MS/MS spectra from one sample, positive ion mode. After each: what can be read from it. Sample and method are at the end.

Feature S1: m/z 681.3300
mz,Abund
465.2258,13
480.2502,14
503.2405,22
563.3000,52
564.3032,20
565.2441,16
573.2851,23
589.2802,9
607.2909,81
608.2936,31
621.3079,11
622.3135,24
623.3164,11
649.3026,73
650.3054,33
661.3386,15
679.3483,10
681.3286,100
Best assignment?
Neutral losses: CH4O to 649.3026, C2H4O2 to 621.3079. RT = 370 s

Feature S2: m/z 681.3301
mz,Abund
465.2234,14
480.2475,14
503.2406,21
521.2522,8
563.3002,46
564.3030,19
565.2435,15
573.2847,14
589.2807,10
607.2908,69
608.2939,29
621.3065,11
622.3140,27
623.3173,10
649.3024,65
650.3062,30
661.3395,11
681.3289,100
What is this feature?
Neutral losses: CH4O to 649.3024, C2H4O2 to 621.3065. RT = 372 s

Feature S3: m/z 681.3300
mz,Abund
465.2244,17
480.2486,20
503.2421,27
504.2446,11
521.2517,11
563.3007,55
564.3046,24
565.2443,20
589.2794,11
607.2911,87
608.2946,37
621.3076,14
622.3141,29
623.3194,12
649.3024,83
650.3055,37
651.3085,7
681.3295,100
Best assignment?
Neutral losses: CH4O to 649.3024, C2H4O2 to 621.3076. RT = 373 s

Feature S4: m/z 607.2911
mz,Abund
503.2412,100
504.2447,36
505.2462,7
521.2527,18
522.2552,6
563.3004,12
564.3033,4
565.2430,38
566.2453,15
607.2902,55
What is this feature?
Neutral losses: C3H6 to 565.2430, CO2 to 563.3004. RT = 375 s

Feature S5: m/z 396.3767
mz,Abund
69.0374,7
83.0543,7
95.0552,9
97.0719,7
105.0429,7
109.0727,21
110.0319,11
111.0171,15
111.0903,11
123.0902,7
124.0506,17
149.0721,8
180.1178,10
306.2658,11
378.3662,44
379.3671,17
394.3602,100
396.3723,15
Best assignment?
Neutral losses: H2O to 378.3662. Small ions: 124.0506 C5H6N3O+. RT = 376 s

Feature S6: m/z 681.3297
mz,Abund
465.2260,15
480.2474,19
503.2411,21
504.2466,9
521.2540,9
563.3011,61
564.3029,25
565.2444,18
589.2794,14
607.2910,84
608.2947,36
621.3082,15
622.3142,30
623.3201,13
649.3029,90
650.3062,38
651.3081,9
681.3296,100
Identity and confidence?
Neutral losses: CH4O to 649.3029, C2H4O2 to 621.3082. RT = 377 s

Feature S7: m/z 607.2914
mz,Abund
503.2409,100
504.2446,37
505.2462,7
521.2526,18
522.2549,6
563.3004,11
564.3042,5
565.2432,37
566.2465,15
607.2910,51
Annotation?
Neutral losses: C3H6 to 565.2432, CO2 to 563.3004. RT = 378 s

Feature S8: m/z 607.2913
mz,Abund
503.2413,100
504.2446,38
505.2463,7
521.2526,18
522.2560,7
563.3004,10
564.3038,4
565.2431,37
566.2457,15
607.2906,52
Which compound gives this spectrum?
Neutral losses: C3H6 to 565.2431, CO2 to 563.3004. RT = 379 s

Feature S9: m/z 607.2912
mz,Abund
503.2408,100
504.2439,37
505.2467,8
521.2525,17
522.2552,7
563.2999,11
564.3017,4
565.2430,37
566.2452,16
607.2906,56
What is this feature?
Neutral losses: C3H6 to 565.2430, CO2 to 563.2999. RT = 381 s

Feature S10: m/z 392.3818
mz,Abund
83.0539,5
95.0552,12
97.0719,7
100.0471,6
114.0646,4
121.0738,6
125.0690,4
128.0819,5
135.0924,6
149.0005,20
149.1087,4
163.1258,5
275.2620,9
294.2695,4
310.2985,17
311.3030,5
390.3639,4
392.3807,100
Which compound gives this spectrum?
Small ions: 128.0819 C5H10N3O+. RT = 386 s

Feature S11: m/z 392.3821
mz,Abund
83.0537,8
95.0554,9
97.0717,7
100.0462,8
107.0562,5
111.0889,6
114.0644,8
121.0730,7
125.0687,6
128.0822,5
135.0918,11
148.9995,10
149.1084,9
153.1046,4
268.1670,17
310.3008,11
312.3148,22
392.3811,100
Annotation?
Small ions: 135.0918 C8H11N2+, 128.0822 C5H10N3O+. RT = 389 s

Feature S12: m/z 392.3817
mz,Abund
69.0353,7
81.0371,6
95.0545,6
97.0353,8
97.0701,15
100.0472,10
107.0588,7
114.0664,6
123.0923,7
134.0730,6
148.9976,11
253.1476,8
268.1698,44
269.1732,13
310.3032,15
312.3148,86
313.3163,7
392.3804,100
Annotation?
Small ions: 123.0923 C7H11N2+, 114.0664 C4H8N3O+. RT = 391 s

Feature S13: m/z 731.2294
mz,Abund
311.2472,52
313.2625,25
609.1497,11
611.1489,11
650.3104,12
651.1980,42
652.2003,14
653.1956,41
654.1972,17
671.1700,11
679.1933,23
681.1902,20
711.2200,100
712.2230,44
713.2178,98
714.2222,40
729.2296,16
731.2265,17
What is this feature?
Neutral losses: H2O to 713.2178, HF to 711.2200. RT = 399 s

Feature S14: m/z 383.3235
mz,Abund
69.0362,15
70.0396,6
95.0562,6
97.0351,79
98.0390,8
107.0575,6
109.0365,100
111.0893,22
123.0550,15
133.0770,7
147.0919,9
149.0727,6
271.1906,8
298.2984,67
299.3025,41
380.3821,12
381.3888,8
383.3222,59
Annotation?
Small ions: 147.0919 C9H11N2+, 123.0550 C6H7N2O+. RT = 403 s

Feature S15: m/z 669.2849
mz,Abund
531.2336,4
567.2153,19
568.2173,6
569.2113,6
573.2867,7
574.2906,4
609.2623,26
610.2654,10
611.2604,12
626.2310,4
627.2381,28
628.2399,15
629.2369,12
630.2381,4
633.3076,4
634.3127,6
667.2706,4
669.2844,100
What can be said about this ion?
Neutral losses: HCl to 633.3076, C3H6 to 627.2381, C2H4O2 to 609.2623. RT = 406 s

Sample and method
Source: Moorena bouillonii
Mass spectrometer: impact HD
Study design: Crude extracts of field-collected -cultured Moorena bouillonii and related Lyngbya cyanobacteria from many tropical sites were profiled by LC-MS/MS for molecular networking. Samples include QC and analysis blanks; sites include shrimp-associated and non-associated collections.
Sample: material: cyanobacterial biomass; setting: Guam; shrimp association: shrimp; latitude and longitude as deposited: 13.27 N, 144.66 E; extract: dichloromethane-methanol (2:1)
Project: Moorena bouillonii extracts
